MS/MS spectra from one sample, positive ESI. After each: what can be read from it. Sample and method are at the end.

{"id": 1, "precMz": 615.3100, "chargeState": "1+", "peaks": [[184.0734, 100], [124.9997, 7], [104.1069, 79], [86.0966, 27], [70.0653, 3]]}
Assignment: Small ions: 104.1069 C5H14NO+, 86.0966 C5H12N+. Often a marker: 104.1069 (choline); isomers are possible. Eluted at 242 s.

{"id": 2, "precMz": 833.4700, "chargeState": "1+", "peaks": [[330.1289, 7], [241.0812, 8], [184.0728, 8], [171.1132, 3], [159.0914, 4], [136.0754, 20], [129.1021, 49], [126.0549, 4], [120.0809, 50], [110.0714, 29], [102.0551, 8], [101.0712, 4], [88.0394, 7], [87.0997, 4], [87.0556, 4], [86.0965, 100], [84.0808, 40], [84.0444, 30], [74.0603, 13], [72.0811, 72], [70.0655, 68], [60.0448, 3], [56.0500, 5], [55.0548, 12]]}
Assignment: Small ions: 129.1021 C6H13N2O+, 120.0809 C8H10N+, 110.0714 C5H8N3+, 102.0551 C4H8NO2+, 88.0394 C3H6NO2+, 86.0965 C5H12N+, 84.0808 C5H10N+, 84.0444 C4H6NO+, 74.0603 C3H8NO+, 72.0811 C4H10N+, 70.0655 C4H8N+, 55.0548 C4H7+. Often a marker: 120.0809 (phenylalanine immonium), 110.0714 (histidine immonium), 84.0808 (lysine or pipecolate immonium); isomers are possible. Eluted at 274 s.

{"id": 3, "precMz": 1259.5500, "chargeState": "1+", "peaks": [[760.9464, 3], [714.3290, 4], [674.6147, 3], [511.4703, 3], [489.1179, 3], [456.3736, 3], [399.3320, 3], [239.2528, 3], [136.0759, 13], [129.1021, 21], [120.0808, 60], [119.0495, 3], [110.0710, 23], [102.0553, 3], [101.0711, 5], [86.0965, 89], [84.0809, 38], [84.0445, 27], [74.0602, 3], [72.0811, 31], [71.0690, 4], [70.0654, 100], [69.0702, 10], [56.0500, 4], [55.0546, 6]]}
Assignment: Small ions: 136.0759 C8H10NO+, 129.1021 C6H13N2O+, 120.0808 C8H10N+, 110.0710 C5H8N3+, 86.0965 C5H12N+, 84.0809 C5H10N+, 84.0445 C4H6NO+, 72.0811 C4H10N+, 70.0654 C4H8N+, 69.0702 C5H9+, 55.0546 C4H7+. Often a marker: 120.0808 (phenylalanine immonium), 110.0710 (histidine immonium), 86.0965 (leucine or isoleucine immonium); isomers are possible. Eluted at 282 s.

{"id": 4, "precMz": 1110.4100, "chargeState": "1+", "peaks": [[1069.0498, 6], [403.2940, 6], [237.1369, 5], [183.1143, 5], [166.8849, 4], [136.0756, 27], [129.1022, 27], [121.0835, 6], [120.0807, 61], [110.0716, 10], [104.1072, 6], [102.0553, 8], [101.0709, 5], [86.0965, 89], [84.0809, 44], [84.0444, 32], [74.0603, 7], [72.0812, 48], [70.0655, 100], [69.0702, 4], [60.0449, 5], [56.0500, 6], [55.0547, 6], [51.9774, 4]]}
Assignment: Small ions: 136.0756 C8H10NO+, 129.1022 C6H13N2O+, 120.0807 C8H10N+, 104.1072 C5H14NO+, 102.0553 C4H8NO2+, 101.0709 C4H9N2O+, 86.0965 C5H12N+, 84.0809 C5H10N+, 84.0444 C4H6NO+, 74.0603 C3H8NO+, 72.0812 C4H10N+, 70.0655 C4H8N+, 60.0449 C2H6NO+, 56.0500 C3H6N+, 55.0547 C4H7+. Often a marker: 136.0756 (tyrosine immonium), 120.0807 (phenylalanine immonium), 86.0965 (leucine or isoleucine immonium); isomers are possible. Eluted at 279 s.

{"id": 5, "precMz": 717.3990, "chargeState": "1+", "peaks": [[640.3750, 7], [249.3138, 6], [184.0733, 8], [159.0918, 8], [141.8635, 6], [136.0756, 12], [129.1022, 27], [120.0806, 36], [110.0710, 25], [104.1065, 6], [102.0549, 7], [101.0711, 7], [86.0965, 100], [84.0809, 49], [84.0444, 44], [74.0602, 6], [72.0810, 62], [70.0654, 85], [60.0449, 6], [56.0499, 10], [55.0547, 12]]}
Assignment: Small ions: 159.0918 C10H11N2+, 136.0756 C8H10NO+, 129.1022 C6H13N2O+, 120.0806 C8H10N+, 110.0710 C5H8N3+, 104.1065 C5H14NO+, 102.0549 C4H8NO2+, 101.0711 C4H9N2O+, 86.0965 C5H12N+, 84.0809 C5H10N+, 84.0444 C4H6NO+, 74.0602 C3H8NO+, 72.0810 C4H10N+, 70.0654 C4H8N+, 60.0449 C2H6NO+, 56.0499 C3H6N+, 55.0547 C4H7+. Often a marker: 120.0806 (phenylalanine immonium), 110.0710 (histidine immonium), 84.0809 (lysine or pipecolate immonium); isomers are possible. Eluted at 278 s.

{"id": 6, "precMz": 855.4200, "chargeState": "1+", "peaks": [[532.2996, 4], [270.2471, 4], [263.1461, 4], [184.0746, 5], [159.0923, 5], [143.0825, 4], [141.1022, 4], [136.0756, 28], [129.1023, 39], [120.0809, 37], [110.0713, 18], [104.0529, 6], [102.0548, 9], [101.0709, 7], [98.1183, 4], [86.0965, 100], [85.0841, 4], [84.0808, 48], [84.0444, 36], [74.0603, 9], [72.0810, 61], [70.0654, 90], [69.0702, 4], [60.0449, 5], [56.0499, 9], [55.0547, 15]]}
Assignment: Small ions: 136.0756 C8H10NO+, 129.1023 C6H13N2O+, 120.0809 C8H10N+, 110.0713 C5H8N3+, 102.0548 C4H8NO2+, 101.0709 C4H9N2O+, 86.0965 C5H12N+, 84.0808 C5H10N+, 84.0444 C4H6NO+, 74.0603 C3H8NO+, 72.0810 C4H10N+, 70.0654 C4H8N+, 60.0449 C2H6NO+, 56.0499 C3H6N+, 55.0547 C4H7+. Often a marker: 136.0756 (tyrosine immonium), 120.0809 (phenylalanine immonium), 110.0713 (histidine immonium); isomers are possible. Eluted at 275 s.

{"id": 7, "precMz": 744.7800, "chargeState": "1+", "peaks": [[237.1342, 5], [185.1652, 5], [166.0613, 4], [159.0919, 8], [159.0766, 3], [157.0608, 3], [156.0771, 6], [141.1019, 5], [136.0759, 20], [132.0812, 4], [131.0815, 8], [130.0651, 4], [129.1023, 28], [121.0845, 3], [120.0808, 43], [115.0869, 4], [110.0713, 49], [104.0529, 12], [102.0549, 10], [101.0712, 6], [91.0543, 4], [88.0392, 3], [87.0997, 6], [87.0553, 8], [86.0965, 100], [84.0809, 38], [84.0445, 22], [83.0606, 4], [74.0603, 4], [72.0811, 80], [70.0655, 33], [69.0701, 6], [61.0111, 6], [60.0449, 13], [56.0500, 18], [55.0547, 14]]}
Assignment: Small ions: 159.0919 C10H11N2+, 136.0759 C8H10NO+, 131.0815 C5H11N2O2+, 129.1023 C6H13N2O+, 120.0808 C8H10N+, 110.0713 C5H8N3+, 102.0549 C4H8NO2+, 101.0712 C4H9N2O+, 87.0553 C3H7N2O+, 86.0965 C5H12N+, 84.0809 C5H10N+, 84.0445 C4H6NO+, 72.0811 C4H10N+, 70.0655 C4H8N+, 69.0701 C5H9+, 60.0449 C2H6NO+, 56.0500 C3H6N+, 55.0547 C4H7+. Often a marker: 136.0759 (tyrosine immonium), 120.0808 (phenylalanine immonium), 110.0713 (histidine immonium); isomers are possible. Eluted at 282 s.

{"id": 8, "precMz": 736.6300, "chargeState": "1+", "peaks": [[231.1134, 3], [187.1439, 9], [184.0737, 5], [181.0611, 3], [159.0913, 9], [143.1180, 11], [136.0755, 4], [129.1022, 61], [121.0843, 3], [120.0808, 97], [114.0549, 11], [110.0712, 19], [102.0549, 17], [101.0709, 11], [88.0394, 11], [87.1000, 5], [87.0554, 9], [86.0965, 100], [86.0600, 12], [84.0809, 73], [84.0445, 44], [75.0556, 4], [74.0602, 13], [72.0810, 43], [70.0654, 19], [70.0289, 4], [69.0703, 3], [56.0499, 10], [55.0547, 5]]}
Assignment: Small ions: 159.0913 C10H11N2+, 143.1180 C7H15N2O+, 129.1022 C6H13N2O+, 120.0808 C8H10N+, 114.0549 C5H8NO2+, 110.0712 C5H8N3+, 102.0549 C4H8NO2+, 101.0709 C4H9N2O+, 88.0394 C3H6NO2+, 87.0554 C3H7N2O+, 86.0965 C5H12N+, 86.0600 C4H8NO+, 84.0809 C5H10N+, 84.0445 C4H6NO+, 74.0602 C3H8NO+, 72.0810 C4H10N+, 70.0654 C4H8N+, 56.0499 C3H6N+. Often a marker: 120.0808 (phenylalanine immonium), 110.0712 (histidine immonium), 84.0809 (lysine or pipecolate immonium); isomers are possible. Eluted at 253 s.

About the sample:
Source: Mus musculus
Acquired on: Q Exactive
Preparation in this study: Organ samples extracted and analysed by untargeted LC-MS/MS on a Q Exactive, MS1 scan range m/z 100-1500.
Sex: female
Dataset: ABX 3D Mouse Plates 22-28
Repository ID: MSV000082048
